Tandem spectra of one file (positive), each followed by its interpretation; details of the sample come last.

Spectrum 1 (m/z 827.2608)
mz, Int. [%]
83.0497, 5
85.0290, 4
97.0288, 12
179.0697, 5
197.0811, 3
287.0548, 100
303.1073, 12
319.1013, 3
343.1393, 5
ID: Best ion formula, uncertain: C37H47O21+. Retention time: 284 s.
Peaks:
- 343.1393 = C16H23O8+
- 303.1073 = C13H19O8+
- 287.0548 = C15H11O6+
- 179.0697 = C10H11O3+
- 97.0288 = C5H5O2+
- 83.0497 = C5H7O+

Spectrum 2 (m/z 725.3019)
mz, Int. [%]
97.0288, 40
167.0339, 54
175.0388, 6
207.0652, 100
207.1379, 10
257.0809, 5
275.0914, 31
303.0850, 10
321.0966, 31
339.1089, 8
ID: Ranked ion formulas (unconfirmed): C35H49O16+ (score 0.83, explains 100%). The first would be C35H48O16 as [M+H]+. Under C35H49O16+: assigned ions: 339.1089 C16H19O8+, 321.0966 C16H17O7+, 303.0850 C16H15O6+, 275.0914 C15H15O5+, 257.0809 C15H13O4+, 207.1379 C13H19O2+, 207.0652 C11H11O4+, 175.0388 C10H7O3+, 167.0339 C8H7O4+, 97.0288 C5H5O2+. Retention time: 312 s.

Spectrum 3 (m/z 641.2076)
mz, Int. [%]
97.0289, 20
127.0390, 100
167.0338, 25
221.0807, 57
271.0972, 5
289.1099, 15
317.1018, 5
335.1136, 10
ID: Best ion formula, uncertain: C29H37O16+. Retention time: 312 s.
Peaks:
- 335.1136 = C17H19O7+
- 317.1018 = C17H17O6+
- 271.0972 = C16H15O4+
- 221.0807 = C12H13O4+
- 167.0338 = C8H7O4+
- 127.0390 = C6H7O3+
- 97.0289 = C5H5O2+

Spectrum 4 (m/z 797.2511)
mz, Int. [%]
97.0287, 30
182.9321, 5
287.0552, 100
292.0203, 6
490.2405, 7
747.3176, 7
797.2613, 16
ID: Best ion formula, uncertain: C36H45O20+. Retention time: 313 s.
Peaks:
- 287.0552 = C15H11O6+
- 97.0287 = C5H5O2+

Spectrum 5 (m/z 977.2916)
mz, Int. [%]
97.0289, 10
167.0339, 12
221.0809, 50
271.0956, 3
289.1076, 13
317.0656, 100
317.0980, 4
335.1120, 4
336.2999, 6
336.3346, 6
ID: Best ion formula, uncertain: C45H53O24+. Retention time: 315 s.
Peaks:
- 335.1120 = C17H19O7+
- 317.0980 = C24H13O+
- 317.0656 = C16H13O7+
- 289.1076 = C16H17O5+
- 221.0809 = C12H13O4+
- 167.0339 = C8H7O4+
- 97.0289 = C5H5O2+
Structure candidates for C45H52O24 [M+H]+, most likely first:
- COc1cc(-c2oc3cc(OC4OC(C)C(O)C(O)C4O)cc(O)c3c(=O)c2OC2OC(COC(=O)C=Cc3cc(OC)c(O)c(OC)c3)C(O)C(O)C2OC2OC(C)C(O)C(O)C2O)ccc1O (17%)
- not listed (83%)

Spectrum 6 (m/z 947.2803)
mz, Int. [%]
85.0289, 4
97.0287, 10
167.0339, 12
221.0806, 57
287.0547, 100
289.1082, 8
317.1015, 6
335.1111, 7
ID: Best ion formula, uncertain: C44H51O23+. Class: Flavonoids. Retention time: 320 s.
Peaks:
- 335.1111 = C17H19O7+
- 317.1015 = C17H17O6+
- 289.1082 = C16H17O5+
- 287.0547 = C15H11O6+
- 221.0806 = C12H13O4+
- 167.0339 = C8H7O4+
- 97.0287 = C5H5O2+

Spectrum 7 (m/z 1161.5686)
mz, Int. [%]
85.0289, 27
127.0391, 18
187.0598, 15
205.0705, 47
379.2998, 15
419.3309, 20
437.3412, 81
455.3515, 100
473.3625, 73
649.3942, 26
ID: Likely formula C56H88O25 ([M+H]+, ion C56H89O25+). Class: Prenol lipids. Retention time: 321 s.
Peaks:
- 649.3942 = C36H57O10+
- 473.3625 = C30H49O4+
- 455.3515 = C30H47O3+
- 437.3412 = C30H45O2+
- 419.3309 = C30H43O+
- 379.2998 = C27H39O+
- 205.0705 = C8H13O6+
- 187.0598 = C8H11O5+
- 127.0391 = C6H7O3+
- 85.0289 = C4H5O2+

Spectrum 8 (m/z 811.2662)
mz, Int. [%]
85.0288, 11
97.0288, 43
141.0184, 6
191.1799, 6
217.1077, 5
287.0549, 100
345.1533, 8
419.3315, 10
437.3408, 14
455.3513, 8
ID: Best ion formula, uncertain: C37H47O20+. Retention time: 326 s.
Peaks:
- 345.1533 = C16H25O8+
- 287.0549 = C15H11O6+
- 217.1077 = C10H17O5+
- 191.1799 = C14H23+
- 141.0184 = C6H5O4+
- 97.0288 = C5H5O2+
- 85.0288 = C4H5O2+

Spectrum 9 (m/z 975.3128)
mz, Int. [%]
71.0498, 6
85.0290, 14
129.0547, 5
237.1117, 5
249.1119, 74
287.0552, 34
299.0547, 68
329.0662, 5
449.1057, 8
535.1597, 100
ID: Small ions: 85.0290 C4H5O2+, 71.0498 C4H7O+. Retention time: 345 s.

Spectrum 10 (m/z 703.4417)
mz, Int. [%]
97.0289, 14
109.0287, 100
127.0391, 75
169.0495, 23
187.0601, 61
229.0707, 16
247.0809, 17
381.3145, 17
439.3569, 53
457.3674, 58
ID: Likely formula C40H62O10 ([M+H]+, ion C40H63O10+). Class: Prenol lipids. Retention time: 370 s.
Peaks:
- 457.3674 = C30H49O3+
- 439.3569 = C30H47O2+
- 381.3145 = C27H41O+
- 247.0809 = C10H15O7+
- 229.0707 = C10H13O6+
- 187.0601 = C8H11O5+
- 169.0495 = C8H9O4+
- 127.0391 = C6H7O3+
- 109.0287 = C6H5O2+
- 97.0289 = C5H5O2+

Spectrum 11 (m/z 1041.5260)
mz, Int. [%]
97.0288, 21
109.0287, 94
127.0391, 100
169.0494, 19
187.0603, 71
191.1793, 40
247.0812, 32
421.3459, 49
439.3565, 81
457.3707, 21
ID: Likely formula C52H80O21 ([M+H]+, ion C52H81O21+). Retention time: 370 s.
Peaks:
- 439.3565 = C30H47O2+
- 421.3459 = C30H45O+
- 247.0812 = C10H15O7+
- 191.1793 = C14H23+
- 187.0603 = C8H11O5+
- 169.0494 = C8H9O4+
- 127.0391 = C6H7O3+
- 109.0287 = C6H5O2+
- 97.0288 = C5H5O2+

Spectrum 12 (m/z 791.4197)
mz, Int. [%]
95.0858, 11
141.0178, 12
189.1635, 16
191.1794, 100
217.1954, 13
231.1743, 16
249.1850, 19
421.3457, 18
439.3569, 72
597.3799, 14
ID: Likely formula C42H62O14 ([M+H]+, ion C42H63O14+). Class: Prenol lipids. Retention time: 383 s.
Peaks:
- 597.3799 = C36H53O7+
- 439.3569 = C30H47O2+
- 421.3457 = C30H45O+
- 249.1850 = C16H25O2+
- 231.1743 = C16H23O+
- 217.1954 = C16H25+
- 191.1794 = C14H23+
- 189.1635 = C14H21+
- 141.0178 = C6H5O4+
- 95.0858 = C7H11+

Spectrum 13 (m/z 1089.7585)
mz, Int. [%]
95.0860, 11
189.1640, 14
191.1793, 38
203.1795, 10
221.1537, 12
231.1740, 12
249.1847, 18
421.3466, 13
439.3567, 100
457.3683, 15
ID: Small ions: 95.0860 C7H11+. Retention time: 384 s.

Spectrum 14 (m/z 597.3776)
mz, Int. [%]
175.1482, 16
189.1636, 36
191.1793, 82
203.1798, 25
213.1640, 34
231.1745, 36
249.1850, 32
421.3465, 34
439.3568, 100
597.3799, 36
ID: Best ion formula, uncertain: C36H53O7+. Retention time: 384 s.
Peaks:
- 597.3799 = C36H53O7+ precursor
- 439.3568 = C30H47O2+
- 421.3465 = C30H45O+
- 249.1850 = C16H25O2+
- 231.1745 = C16H23O+
- 213.1640 = C16H21+
- 203.1798 = C15H23+
- 191.1793 = C14H23+
- 189.1636 = C14H21+
- 175.1482 = C13H19+

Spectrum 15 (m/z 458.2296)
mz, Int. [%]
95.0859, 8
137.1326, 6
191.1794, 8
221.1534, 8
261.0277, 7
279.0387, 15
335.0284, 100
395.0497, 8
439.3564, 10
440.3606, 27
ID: Small ions: 137.1326 C10H17+, 95.0859 C7H11+. Retention time: 385 s.

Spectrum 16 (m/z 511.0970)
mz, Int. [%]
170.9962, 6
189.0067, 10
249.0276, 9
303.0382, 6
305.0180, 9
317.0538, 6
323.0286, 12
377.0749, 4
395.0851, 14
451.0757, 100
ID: Ranked ion formulas (unconfirmed): C24H19N2O11+ (score 0.17, explains 90%). Mass differences fit C2H4O2 to 451.0757. Retention time: 389 s.

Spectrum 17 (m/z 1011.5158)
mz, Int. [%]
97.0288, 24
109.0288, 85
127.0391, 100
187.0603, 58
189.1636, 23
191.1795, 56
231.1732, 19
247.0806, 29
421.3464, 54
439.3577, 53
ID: Best ion formula, uncertain: C51H79O20+. Retention time: 389 s.
Peaks:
- 439.3577 = C30H47O2+
- 421.3464 = C30H45O+
- 247.0806 = C10H15O7+
- 191.1795 = C14H23+
- 189.1636 = C14H21+
- 187.0603 = C8H11O5+
- 127.0391 = C6H7O3+
- 109.0288 = C6H5O2+
- 97.0288 = C5H5O2+

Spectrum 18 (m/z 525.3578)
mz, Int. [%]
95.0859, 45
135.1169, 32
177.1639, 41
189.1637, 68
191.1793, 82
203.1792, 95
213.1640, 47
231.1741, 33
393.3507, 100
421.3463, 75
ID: Best ion formula, uncertain: C33H49O5+. Retention time: 393 s.
Peaks:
- 421.3463 = C30H45O+
- 393.3507 = C29H45+
- 231.1741 = C16H23O+
- 213.1640 = C16H21+
- 203.1792 = C15H23+
- 191.1793 = C14H23+
- 189.1637 = C14H21+
- 177.1639 = C13H21+
- 135.1169 = C10H15+
- 95.0859 = C7H11+

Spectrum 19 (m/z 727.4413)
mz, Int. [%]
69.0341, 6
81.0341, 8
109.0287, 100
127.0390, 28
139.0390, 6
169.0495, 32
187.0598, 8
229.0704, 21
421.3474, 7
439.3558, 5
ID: Best ion formula, uncertain: C42H63O10+. Retention time: 400 s.
Peaks:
- 439.3558 = C30H47O2+
- 421.3474 = C30H45O+
- 229.0704 = C10H13O6+
- 187.0598 = C8H11O5+
- 169.0495 = C8H9O4+
- 139.0390 = C7H7O3+
- 127.0390 = C6H7O3+
- 109.0287 = C6H5O2+
- 81.0341 = C5H5O+
- 69.0341 = C4H5O+

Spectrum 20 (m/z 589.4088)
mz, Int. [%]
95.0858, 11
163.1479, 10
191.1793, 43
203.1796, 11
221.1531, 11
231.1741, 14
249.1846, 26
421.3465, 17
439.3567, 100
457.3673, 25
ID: Likely formula C35H56O7 ([M+H]+, ion C35H57O7+). Class: Prenol lipids. Retention time: 406 s.
Peaks:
- 457.3673 = C30H49O3+
- 439.3567 = C30H47O2+
- 421.3465 = C30H45O+
- 249.1846 = C16H25O2+
- 231.1741 = C16H23O+
- 221.1531 = C14H21O2+
- 203.1796 = C15H23+
- 191.1793 = C14H23+
- 163.1479 = C12H19+
- 95.0858 = C7H11+
Structure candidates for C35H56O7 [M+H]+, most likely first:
- CC1(C)CCC2(C(=O)O)CCC3(C)C(=CCC4C5(C)CCC(OC6OCC(O)C(O)C6O)C(C)(C)C5CCC43C)C2C1 (19%)
- C=C(C)C1CCC2(C(=O)O)CCC3(C)C(CCC4C5(C)CCC(OC6OC(CO)C(O)C6O)C(C)(C)C5CCC43C)C12 (5%)
- C=C(C)C1CCC2(C(=O)O)CCC3(C)C(CCC4C5(C)CCC(OC6OCC(O)C(O)C6O)C(C)(C)C5CCC43C)C12 (5%)
- Sanguisorbin B, CC1CCC2(C(=O)O)CCC3(C)C(=CCC4C5(C)CCC(OC6OCC(O)C(O)C6O)C(C)(C)C5CCC43C)C2C1C (4%)
- not listed (67%)

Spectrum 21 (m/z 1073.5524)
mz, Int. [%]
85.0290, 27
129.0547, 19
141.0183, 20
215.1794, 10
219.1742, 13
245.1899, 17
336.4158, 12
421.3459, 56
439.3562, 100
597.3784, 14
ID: Likely formula C53H84O22 ([M+H]+, ion C53H85O22+). Retention time: 408 s.
Peaks:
- 597.3784 = C36H53O7+
- 439.3562 = C30H47O2+
- 421.3459 = C30H45O+
- 245.1899 = C17H25O+
- 219.1742 = C15H23O+
- 215.1794 = C16H23+
- 141.0183 = C6H5O4+
- 129.0547 = C6H9O3+
- 85.0290 = C4H5O2+

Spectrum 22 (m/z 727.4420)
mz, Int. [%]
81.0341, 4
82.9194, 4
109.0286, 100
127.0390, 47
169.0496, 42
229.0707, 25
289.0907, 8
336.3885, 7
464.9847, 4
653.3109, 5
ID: Best ion formula, uncertain: C42H63O10+. Retention time: 427 s.
Peaks:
- 289.0907 = C12H17O8+
- 229.0707 = C10H13O6+
- 169.0496 = C8H9O4+
- 127.0390 = C6H7O3+
- 109.0286 = C6H5O2+

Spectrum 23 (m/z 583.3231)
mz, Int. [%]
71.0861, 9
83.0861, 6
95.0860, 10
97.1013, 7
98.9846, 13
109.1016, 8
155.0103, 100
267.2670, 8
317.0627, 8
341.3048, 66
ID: Likely the lipid LPI 18:0 (C27H53O12P, [M+H-H2O]+). Retention time: 441 s.
Peaks:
- 341.3048 = C21H41O3+
- 317.0627 = C9H18O10P+
- 155.0103 = C3H8O5P+
- 109.1016 = C8H13+
- 98.9846 = H4O4P+
- 97.1013 = C7H13+
- 95.0860 = C7H11+
- 83.0861 = C6H11+
- 71.0861 = C5H11+

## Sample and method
Species: Psorothamnus spinosus
Instrument: Orbitrap Fusion
Setting: botanical garden, adult live plants
Dataset: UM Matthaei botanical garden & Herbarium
